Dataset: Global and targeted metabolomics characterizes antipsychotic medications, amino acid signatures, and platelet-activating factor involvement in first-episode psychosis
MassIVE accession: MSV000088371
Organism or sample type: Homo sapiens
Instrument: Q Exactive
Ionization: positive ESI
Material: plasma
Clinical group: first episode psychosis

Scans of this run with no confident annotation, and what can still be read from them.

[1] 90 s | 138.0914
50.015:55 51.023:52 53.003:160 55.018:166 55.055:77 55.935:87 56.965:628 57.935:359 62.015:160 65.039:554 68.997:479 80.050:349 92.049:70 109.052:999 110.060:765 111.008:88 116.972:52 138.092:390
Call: [M+H]+ of C8H11NO; best candidate, uncertain: p-phenetidine, CCOc1ccc(N)cc1. Estimated probability 0.60.
Peak formulas, by exact mass: 51.023 = C4H3+ (C4H9NO lost) | 53.003 = C3HO+ (C5H11N lost) | 55.018 = C3H3O+ (C5H9N lost) | 55.055 = C4H7+ (C4H5NO lost) | 65.039 = C5H5+ (C3H7NO lost) | 80.050 = C5H6N+ (C3H6O lost) | 92.049 = C6H6N+ (C2H6O lost) | 109.052 = C6H7NO+• | 110.060 = C6H8NO+ (C2H4 lost) | 138.092 = precursor
Possible structures for C8H11NO [M+H]+ (probability): p-phenetidine, CCOc1ccc(N)cc1 (0.60) | o-phenetidine, CCOc1ccccc1N (0.05) | none of these (0.35)

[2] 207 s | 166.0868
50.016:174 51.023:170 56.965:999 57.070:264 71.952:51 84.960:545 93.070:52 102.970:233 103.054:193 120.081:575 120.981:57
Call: Composition C9H12NO2+; not identified further. Much of the strong signal is not assigned to this ion.

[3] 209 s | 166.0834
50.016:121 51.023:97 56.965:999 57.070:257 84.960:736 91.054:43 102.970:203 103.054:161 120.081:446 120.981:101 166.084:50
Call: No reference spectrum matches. No formula scored well. Low-mass fragments fit 57.070 C4H9+.

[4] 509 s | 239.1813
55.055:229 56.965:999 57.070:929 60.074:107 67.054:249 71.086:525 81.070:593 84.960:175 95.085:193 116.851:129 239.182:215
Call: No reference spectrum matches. No formula scored well. Low-mass fragments fit 95.085 C7H11+, 81.070 C6H9+, 71.086 C5H11+, 67.054 C5H7+, 57.070 C4H9+, 55.055 C4H7+.

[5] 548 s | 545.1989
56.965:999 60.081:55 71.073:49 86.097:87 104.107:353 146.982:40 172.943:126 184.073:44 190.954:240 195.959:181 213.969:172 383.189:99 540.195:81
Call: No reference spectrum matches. No formula scored well. Low-mass fragments fit 104.107 C5H14NO+, 86.097 C5H12N+, 60.081 C3H10N+.

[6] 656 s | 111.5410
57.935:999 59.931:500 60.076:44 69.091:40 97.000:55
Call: Likely inorganic or metal-containing ion. Estimated probability 0.65.

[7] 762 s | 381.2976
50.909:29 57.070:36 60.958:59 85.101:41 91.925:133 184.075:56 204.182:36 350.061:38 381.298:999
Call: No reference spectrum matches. No formula scored well. Low-mass fragments fit 85.101 C6H13+, 57.070 C4H9+.

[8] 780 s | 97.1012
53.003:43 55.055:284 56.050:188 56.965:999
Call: Composition C7H13+; not identified further. Possibly formed in the source. Much of the strong signal is not assigned to this ion.

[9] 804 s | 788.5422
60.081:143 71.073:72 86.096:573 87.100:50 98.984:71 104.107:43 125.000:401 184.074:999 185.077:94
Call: Likely the lipid PS 36:2 (C42H78NO10P, [M+H]+). Estimated probability 0.83.
Peak formulas, by exact mass: 60.081 = C3H10N+ | 86.096 = C5H12N+ | 98.984 = H4O4P+ | 104.107 = C5H14NO+ | 125.000 = C2H6O4P+ | 184.074 = C5H15NO4P+

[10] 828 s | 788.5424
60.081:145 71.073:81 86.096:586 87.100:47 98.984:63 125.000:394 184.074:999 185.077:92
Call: Likely the lipid PS 36:2 (C42H78NO10P, [M+H]+). Estimated probability 0.83.
Peak formulas, by exact mass: 60.081 = C3H10N+ | 86.096 = C5H12N+ | 98.984 = H4O4P+ | 125.000 = C2H6O4P+ | 184.074 = C5H15NO4P+

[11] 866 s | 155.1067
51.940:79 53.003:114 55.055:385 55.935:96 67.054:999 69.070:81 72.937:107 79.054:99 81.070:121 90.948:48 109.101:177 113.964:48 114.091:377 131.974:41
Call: Ion C9H15O2+, likely [M+H]+ of C9H14O2; structure open. Estimated probability 0.83.
Peak formulas, by exact mass: 53.003 = C3HO+ (C6H14O lost) | 55.055 = C4H7+ (C5H8O2 lost) | 67.054 = C5H7+ (C4H8O2 lost) | 69.070 = C5H9+ (C4H6O2 lost) | 79.054 = C6H7+ (C3H8O2 lost) | 81.070 = C6H9+ (C3H6O2 lost) | 109.101 = C8H13+ (CH2O2 lost)

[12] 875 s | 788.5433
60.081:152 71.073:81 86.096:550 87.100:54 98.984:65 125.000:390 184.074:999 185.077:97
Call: Likely the lipid PS 36:2 (C42H78NO10P, [M+H]+). Estimated probability 0.84.
Peak formulas, by exact mass: 60.081 = C3H10N+ | 86.096 = C5H12N+ | 98.984 = H4O4P+ | 125.000 = C2H6O4P+ | 184.074 = C5H15NO4P+

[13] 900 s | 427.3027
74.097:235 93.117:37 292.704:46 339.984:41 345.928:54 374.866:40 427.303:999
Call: [M+H]+ of C20H38N6O4; a weak lead is leupeptin, CC(=O)NC(CC(C)C)C(=O)NC(CC(C)C)C(=O)NC(C=O)CCCNC(=N)N or something close to it. Estimated probability 0.55.
Peak formulas, by exact mass: 74.097 = C4H12N+ | 427.303 = precursor
Possible structures for C20H38N6O4 [M+H]+ (probability): leupeptin, CC(=O)NC(CC(C)C)C(=O)NC(CC(C)C)C(=O)NC(C=O)CCCNC(=N)N (0.55) | Acetyl-leucyl-isoleucyl-argininal, CCC(C)C(NC(=O)C(CC(C)C)NC(C)=O)C(=O)NC(C=O)CCCNC(=N)N (0.03) | none of these (0.42)
